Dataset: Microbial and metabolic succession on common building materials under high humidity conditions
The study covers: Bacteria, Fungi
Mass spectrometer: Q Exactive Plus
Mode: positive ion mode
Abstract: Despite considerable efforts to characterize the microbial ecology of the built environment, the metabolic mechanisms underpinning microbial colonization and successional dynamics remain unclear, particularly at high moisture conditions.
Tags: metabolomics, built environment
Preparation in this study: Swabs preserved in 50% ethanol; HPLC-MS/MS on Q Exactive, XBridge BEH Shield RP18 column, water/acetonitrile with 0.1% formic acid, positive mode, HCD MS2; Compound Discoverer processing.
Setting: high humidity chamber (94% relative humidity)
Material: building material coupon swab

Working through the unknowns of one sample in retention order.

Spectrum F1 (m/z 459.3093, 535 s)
71.0861:100[C5H11+] 81.0702:33[C6H9+] 85.0287:19[C4H5O2+] 93.0702:22[C7H9+] 95.0859:21[C7H11+] 109.1014:17[C8H13+] 121.0645:19[C8H9O+] 133.1011:10[C10H13+] 187.1114:23[C13H15O+] 205.1218:42[C13H17O2+] 251.1431:17[C18H19O+] 279.1368:17 367.1526:31 385.1634:19
Ion formula probably C28H43O5+. This scan alone may not settle the call. Confidence 0.73.

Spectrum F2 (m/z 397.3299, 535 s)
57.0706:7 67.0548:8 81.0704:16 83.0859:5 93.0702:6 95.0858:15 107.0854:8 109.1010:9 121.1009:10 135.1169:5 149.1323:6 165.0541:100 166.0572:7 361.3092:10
Ion formula C24H45O4+; adduct and structure open.

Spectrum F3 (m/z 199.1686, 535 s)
55.0548:10[C4H7+] 69.0704:100[C5H9+] 74.0970:25 95.0856:5[C7H11+] 96.9613:15 100.0760:9 107.0856:5[C8H11+ (C4H12O2 lost)] 111.1167:44[C8H15+ (C4H8O2 lost)] 114.9716:12 128.9505:16 153.1272:6[C10H17O+ (C2H6O lost)] 158.1532:25 158.9610:11 181.1220:15
Ion C12H23O2+, likely [M+H]+ of C12H22O2; structure open. Confidence 0.86.

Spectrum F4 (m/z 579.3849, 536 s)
58.0658:7[C3H8N+] 70.0658:14[C4H8N+] 86.0970:6[C5H12N+] 127.0325:5 183.1490:45[C10H19N2O+] 185.0966:4 186.1055:4 211.1439:51[C11H19N2O2+] 227.1266:4 230.0966:6[C17H12N+] 231.1377:13[C15H19O2+] 296.1957:100[C15H26N3O3+] 297.1984:13 445.1826:4
Ion formula probably C29H51N6O6+. Confidence 0.71.

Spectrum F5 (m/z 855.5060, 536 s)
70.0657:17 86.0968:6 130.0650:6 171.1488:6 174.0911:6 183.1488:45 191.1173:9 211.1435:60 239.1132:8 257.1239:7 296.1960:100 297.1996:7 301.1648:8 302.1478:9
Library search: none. No formula scored well. Low-mass fragments fit 130.0650 C9H8N+, 86.0968 C5H12N+, 70.0657 C4H8N+. Possible markers: 70.0657 (proline immonium).

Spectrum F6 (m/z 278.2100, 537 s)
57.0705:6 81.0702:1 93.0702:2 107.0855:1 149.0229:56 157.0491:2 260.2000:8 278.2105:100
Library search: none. No formula scored well. Precursor loses H2O to 260.2000. Low-mass fragments fit 57.0705 C4H9+.

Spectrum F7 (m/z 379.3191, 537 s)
57.0706:45[C4H9+] 67.0548:70[C5H7+] 69.0703:33[C5H9+] 79.0547:36[C6H7+] 81.0703:97[C6H9+] 83.0860:29[C6H11+] 93.0701:58[C7H9+] 95.0858:98[C7H11+] 107.0854:55[C8H11+] 109.1012:65[C8H13+] 121.1010:66[C9H13+] 135.1164:49[C10H15+] 149.1323:51[C11H17+] 361.3080:100
Ion formula C24H43O3+; adduct and structure open. Confidence 0.98.

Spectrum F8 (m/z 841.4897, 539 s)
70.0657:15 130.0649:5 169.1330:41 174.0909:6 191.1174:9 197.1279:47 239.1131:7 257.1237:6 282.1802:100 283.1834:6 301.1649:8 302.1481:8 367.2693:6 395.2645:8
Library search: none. No formula scored well. Low-mass fragments fit 130.0649 C9H8N+, 70.0657 C4H8N+.

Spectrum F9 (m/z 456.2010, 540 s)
81.0703:5[C6H9+] 199.1079:6 274.1078:17[C15H16NO4+] 286.1069:18[C16H16NO4+] 302.1007:15 329.0876:7 330.0958:59[C17H16NO6+] 331.0979:6 368.1844:7[C22H26NO4+ (C3H4O3 lost)] 394.2020:20[C24H28NO4+ (CH2O3 lost)] 412.2108:100[C24H30NO5+ (CO2 lost)] 413.2145:15 428.2057:5[C24H30NO6+ (CO lost)] 456.1948:14
Ion C25H30NO7+, likely [M+H]+ of C25H29NO7; structure open. Confidence 0.79.
Possible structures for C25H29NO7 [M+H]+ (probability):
- CCCCCCCC(=O)C1=C2C=C3C=C(C=CC(=O)O)N(CCO)C=C3C(=O)C2(C)OC1=O (in silico): 0.13
- other: 0.87

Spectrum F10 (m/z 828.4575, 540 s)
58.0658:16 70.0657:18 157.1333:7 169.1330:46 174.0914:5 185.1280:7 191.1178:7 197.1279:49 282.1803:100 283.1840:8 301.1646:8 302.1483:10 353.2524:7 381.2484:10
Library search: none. No formula scored well. Low-mass fragments fit 157.1333 C8H17N2O+, 70.0657 C4H8N+. Possible markers: 70.0657 (proline immonium).

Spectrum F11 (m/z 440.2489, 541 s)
58.0656:19[C3H8N+] 81.0699:7[C6H9+] 93.0702:5[C7H9+] 95.0859:10[C7H11+] 100.0759:6[C5H10NO+] 109.1013:7[C8H13+] 128.0706:10[C6H10NO2+] 148.8108:5 151.0390:8[C8H7O3+] 171.1131:6[C8H15N2O2+] 199.1070:91[C9H15N2O3+] 242.1496:16[C11H20N3O3+] 270.1437:100[C12H20N3O4+] 355.2001:7
Ion formula probably C20H34N5O6+. Confidence 0.54.

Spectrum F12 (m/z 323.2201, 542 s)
69.0705:5[C5H9+] 107.0853:5[C8H11+] 131.0846:5[C10H11+] 145.1013:5[C11H13+] 173.1319:78[C13H17+] 185.1310:6 192.9559:5 213.1238:5 241.1949:26[C18H25+ (CH6O4 lost)] 258.1913:5 259.2048:100[C18H27O+ (CH2O2 + H2O lost)] 263.7920:5 287.2028:6 317.0090:6
Ion C19H31O4+, likely [M+H]+ of C19H30O4; structure open. Confidence 0.77.

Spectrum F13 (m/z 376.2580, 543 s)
57.0704:1[C4H9+ from *C(C)(C)C] 155.1061:1[C9H15O2+] 209.1276:3[C11H17N2O2+] 275.1747:1[C16H23N2O2+ from *c1cc(NC(=O)C(C)(C)C)cc(NC(=O)C(C)(C)C)c1] 292.2013:3[C16H26N3O2+ from *Nc1cc(NC(=O)C(C)(C)C)cc(NC(=O)C(C)(C)C)c1] 293.1846:9[C16H25N2O3+ (C5H9N lost)] 294.1876:1 302.1853:12[C17H24N3O2+ (C4H10O lost)] 303.1895:2 313.1771:1 341.0527:2 358.2474:3[C21H32N3O2+ (H2O lost)] 376.2579:100[precursor]
[M+H]+ of C21H33N3O3, probably CC(C)(C)C(=O)Nc1cc(NC(=O)C(C)(C)C)cc(NC(=O)C(C)(C)C)c1. Confidence 0.76.
Possible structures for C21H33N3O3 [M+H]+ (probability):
- CC(C)(C)C(=O)Nc1cc(NC(=O)C(C)(C)C)cc(NC(=O)C(C)(C)C)c1: 0.76
- other: 0.24

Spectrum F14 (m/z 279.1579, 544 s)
57.0706:9[C4H9+] 149.0229:100[C8H5O3+] 150.0261:5 260.2000:4
Tentatively Dibutyl phthalate, CCCCOC(=O)c1ccccc1C(=O)OCCCC or a related isomer (C16H22O4, [M+H]+). Confidence 0.55.
Possible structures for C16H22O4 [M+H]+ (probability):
- Dibutyl phthalate, CCCCOC(=O)c1ccccc1C(=O)OCCCC: 0.55
- Diisobutyl phthalate, CC(C)COC(=O)c1ccccc1C(=O)OCC(C)C: 0.11
- other: 0.34

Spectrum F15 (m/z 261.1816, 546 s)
95.0858:11[C7H11+] 107.0855:5[C8H11+] 109.1014:10[C8H13+] 119.0854:9[C9H11+] 123.1165:6[C9H15+] 147.1162:7[C11H15+] 161.1323:13[C12H17+] 163.1476:21[C12H19+ (C3H7NaO2 lost)] 175.1477:12[C13H19+ (C2H7NaO2 lost)] 203.1790:100[C15H23+ (H3NaO2 lost)] 204.1830:8 221.1895:67[C15H25O+ (HNaO lost)] 235.1680:5 261.1818:60[precursor]
Ion C15H26NaO2+, likely [M+Na]+ of C15H26O2; structure open. Another ion of the same compound would help confirm this. Confidence 0.73.
